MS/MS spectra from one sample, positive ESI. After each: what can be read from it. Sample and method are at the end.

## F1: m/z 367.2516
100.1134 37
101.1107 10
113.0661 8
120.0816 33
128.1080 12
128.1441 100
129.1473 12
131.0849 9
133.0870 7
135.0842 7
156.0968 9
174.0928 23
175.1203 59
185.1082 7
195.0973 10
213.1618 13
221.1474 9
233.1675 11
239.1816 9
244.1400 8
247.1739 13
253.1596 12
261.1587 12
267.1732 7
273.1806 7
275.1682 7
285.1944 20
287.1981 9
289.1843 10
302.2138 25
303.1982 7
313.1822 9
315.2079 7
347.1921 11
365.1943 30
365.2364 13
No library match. Formula: undetermined. Small ions: 133.0870 C6H13O3+, 131.0849 C10H11+, 128.1441 C8H18N+, 128.1080 C7H14NO+, 120.0816 C8H10N+. Observed at 3.8 min.

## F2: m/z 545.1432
387.0906 5
395.0900 3
401.1003 13 C24H17O6+ (C6H8O4 lost)
402.1031 7
411.0931 3
429.1009 8
430.1060 3
431.1108 3
437.0964 3
439.0743 4
441.0984 3
445.0847 4
445.1101 4
455.1088 17
456.1130 8
472.1117 6
473.1220 100 C27H21O8+ (C3H4O2 lost)
474.1259 28
475.1291 3
483.1054 12 C28H19O8+ (C2H6O2 lost)
484.1104 6
501.1176 88 C28H21O9+ (C2H4O lost)
502.1166 24
503.1250 5
543.2957 3
545.1437 60 precursor
Best ion formula, uncertain: C30H25O10+. Observed at 5.6 min.

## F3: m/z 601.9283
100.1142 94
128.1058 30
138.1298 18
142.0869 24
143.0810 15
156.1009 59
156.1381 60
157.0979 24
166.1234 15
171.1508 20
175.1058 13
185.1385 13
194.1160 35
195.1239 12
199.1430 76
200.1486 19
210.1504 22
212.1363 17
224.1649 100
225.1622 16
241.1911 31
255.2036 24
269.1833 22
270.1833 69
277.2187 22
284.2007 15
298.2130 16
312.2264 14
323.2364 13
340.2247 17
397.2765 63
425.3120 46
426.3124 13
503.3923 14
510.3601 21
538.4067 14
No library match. Formula: undetermined. Small ions: 166.1234 C10H16NO+, 143.0810 C6H11N2O2+, 142.0869 C7H12NO2+. Observed at 7.1 min.

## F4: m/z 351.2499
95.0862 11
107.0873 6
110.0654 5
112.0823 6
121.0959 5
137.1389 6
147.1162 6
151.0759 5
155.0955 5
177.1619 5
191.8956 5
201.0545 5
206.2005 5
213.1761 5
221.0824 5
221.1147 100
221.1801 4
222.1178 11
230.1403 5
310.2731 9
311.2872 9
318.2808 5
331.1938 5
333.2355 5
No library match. Tentative formulas, best first: C19H36NaO4+ (score 0.08, explains 36%). Small ions: 147.1162 C11H15+, 95.0862 C7H11+. Observed at 7.3 min.

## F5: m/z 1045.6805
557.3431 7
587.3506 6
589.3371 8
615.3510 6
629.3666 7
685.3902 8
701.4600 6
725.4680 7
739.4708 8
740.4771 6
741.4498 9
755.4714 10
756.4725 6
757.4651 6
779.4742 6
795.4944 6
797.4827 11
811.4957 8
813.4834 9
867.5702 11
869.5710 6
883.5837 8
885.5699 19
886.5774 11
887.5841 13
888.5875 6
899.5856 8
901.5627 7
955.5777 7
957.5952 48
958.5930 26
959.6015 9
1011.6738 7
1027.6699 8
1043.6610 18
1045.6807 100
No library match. Formula: undetermined. Precursor loses H2O to 1027.6699. Observed at 8.2 min.

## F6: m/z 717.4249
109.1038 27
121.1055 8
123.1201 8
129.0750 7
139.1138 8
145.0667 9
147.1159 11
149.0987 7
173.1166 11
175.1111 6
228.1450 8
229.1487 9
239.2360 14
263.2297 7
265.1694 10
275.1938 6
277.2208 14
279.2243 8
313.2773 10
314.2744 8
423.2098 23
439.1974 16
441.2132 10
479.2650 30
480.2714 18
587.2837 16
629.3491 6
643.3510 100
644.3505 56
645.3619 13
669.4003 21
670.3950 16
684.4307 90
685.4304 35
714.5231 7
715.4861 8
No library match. Formula: undetermined. Observed at 9.0 min.

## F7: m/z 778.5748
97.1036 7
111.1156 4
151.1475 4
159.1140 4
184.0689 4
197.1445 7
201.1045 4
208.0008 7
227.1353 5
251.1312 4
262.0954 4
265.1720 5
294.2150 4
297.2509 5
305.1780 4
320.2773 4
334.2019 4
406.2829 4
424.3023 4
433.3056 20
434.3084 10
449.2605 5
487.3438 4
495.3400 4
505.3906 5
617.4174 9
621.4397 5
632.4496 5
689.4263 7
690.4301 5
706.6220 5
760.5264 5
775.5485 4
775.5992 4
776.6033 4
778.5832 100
Best ion formula, uncertain: C43H81NNaO9+. A better scan would help confirm this. Observed at 9.3 min.

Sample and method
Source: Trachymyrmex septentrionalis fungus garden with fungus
MS platform: maXis
Study design: Fungus gardens of the ant Trachymyrmex septentrionalis colonized with the fungal strain JKS1884 were deconstructed into many sub-samples and extracted for metabolomics. The design maps chemistry across fungus garden pieces, with ants, blanks and standards as controls.
Sample: extract: dichloromethane-methanol 2:1; strain: JKS1884; method: C18 reverse phase, ESI positive, maXis Q-TOF; material: fungus garden
Title: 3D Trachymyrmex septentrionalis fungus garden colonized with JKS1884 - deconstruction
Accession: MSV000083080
